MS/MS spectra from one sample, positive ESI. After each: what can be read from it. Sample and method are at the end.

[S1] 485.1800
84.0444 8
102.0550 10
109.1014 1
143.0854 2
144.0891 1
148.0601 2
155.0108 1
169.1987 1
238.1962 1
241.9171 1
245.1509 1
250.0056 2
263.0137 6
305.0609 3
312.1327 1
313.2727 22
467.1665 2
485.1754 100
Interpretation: Small ions: 143.0854 C11H11+, 109.1014 C8H13+, 102.0550 C4H8NO2+, 84.0444 C4H6NO+. Often a marker: 84.0444 (glutamate or glutamine fragment); isomers are possible. It comes off at 5.2 min.

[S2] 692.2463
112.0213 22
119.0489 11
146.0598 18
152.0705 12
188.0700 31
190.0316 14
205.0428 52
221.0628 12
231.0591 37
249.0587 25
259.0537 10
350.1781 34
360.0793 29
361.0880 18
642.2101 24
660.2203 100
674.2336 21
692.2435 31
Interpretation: Candidate ion formulas, none certain: C30H43N3NaO12S+ 0.10. Losses from the precursor: H2O to 674.2336, CH4O to 660.2203. Small ions: 152.0705 C8H10NO2+. It comes off at 5.1 min.

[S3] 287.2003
81.0700 3
85.0648 100 C5H9O+
143.0857 4 C11H11+
157.1013 4
167.0853 3
169.1010 25 C13H13+
175.0153 73
183.1161 3
199.1487 3
209.1324 41 C16H17+
211.1485 29 C16H19+
225.1638 10 C17H21+
227.1430 7 C16H19O+
227.1792 9 C17H23+
251.1792 41 C19H23+
252.2043 15
269.1893 25 C19H25O+
287.1980 12 precursor
Interpretation: Ion C19H27O2+, likely [M+H]+ of C19H26O2; structure open. It comes off at 5.1 min.
Possible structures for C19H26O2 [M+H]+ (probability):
  CC12CCC3C(=CC=C4CC(O)CCC43C)C1CCC2=O 0.07
  19-Nor-4-hydroxyabieta-8,11,13-trien-7-one, CC(C)c1ccc2c(c1)C(=O)CC1C(C)(O)CCCC21C 0.04
  other 0.89

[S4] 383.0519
116.9823 2
120.0439 6 C7H6NO+
137.0055 6 C7H5OS+
146.0264 1
152.0152 1
190.0318 83 C10H8NOS+
191.0397 4
206.0268 1
230.0269 10 C12H8NO2S+
232.0428 6 C12H10NO2S+
236.0196 65 C11H10NOS2+
263.2494 1
264.0154 7 C12H10NO2S2+
355.0594 1
365.0426 1
372.7742 1
383.0516 100 precursor
Interpretation: Ion C19H15N2O3S2+, likely [M+H]+ of C19H14N2O3S2; structure open. It comes off at 5.2 min.
Possible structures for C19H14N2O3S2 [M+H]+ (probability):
  O=C1N=C(c2ccccc2O)SC1Cc1csc(-c2ccccc2O)n1 (in silico) 0.08
  O=C1N=C(c2ccc(O)cc2)SC1Cc1csc(-c2ccc(O)cc2)n1 (in silico) 0.03
  other 0.89

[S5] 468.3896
85.1013 16 C6H13+
89.0597 100
97.1008 7 C7H13+
120.0442 6
133.0857 44
177.1122 6
178.0317 45
181.7767 5
206.0269 22
208.0426 57
208.7721 4
257.2466 6 C16H33O2+
283.1746 18 C12H27O7+
376.9897 4
396.0441 4
449.1470 6
450.1682 5
451.3659 9
Interpretation: Best ion formula, uncertain: C24H54NO7+. It comes off at 5.2 min.
Possible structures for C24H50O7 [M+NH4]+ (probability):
  Hexaethylene glycol monododecyl ether, CCCCCCCCCCCCOCCOCCOCCOCCOCCOCCO 0.18
  other 0.82

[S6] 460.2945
85.1013 7 C6H13+
89.0596 100 C4H9O2+
107.0703 7 C4H11O3+
133.0853 34 C6H13O3+
169.9363 4
177.1121 7 C8H17O4+
195.1223 34 C8H19O5+
257.2463 5 C16H33O2+
318.2433 5
325.1479 5
363.3095 81 C20H43O5+
428.0208 5
442.1128 5
Interpretation: Likely CCCCCCCCCCCCOCCOCCOCCOCCOS(=O)(=O)O or a close isomer (C20H42O8S, [M+NH4]+). It comes off at 5.2 min.
Possible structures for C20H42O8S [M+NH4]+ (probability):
  CCCCCCCCCCCCOCCOCCOCCOCCOS(=O)(=O)O 0.75
  other 0.25

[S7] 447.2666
120.0442 18 C7H6NO+
121.0284 21 C7H5O2+
137.0058 11 C7H5OS+
178.0317 43 C9H8NOS+
198.2214 29 C13H28N+
204.0479 80 C11H10NOS+
206.0272 22 C10H8NO2S+
208.0423 82 C10H10NO2S+
216.0477 31 C12H10NOS+
222.0580 35 C11H12NO2S+
233.1537 10 C15H21O2+
234.0584 27 C12H12NO2S+
242.2478 25 C15H32NO+
244.0425 52 C13H10NO2S+
262.0531 28 C13H12NO3S+
411.2471 26 C25H35N2OS+
429.2565 100 C25H37N2O2S+
447.2625 37 precursor
Interpretation: Best ion formula, uncertain: C25H39N2O3S+. It comes off at 5.1 min.

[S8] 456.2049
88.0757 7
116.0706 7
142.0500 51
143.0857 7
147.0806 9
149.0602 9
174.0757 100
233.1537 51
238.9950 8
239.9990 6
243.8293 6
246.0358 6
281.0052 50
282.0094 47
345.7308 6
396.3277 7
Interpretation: Small ions: 143.0857 C11H11+, 142.0500 C6H8NO3+, 116.0706 C5H10NO2+, 88.0757 C4H10NO+. It comes off at 5.2 min.

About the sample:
Species: Pseudomonas
Mass spectrometer: Q Exactive
Fraction: 11
Title: Fractions Pseudomonas
Keywords: Bioactivity guided fractionation
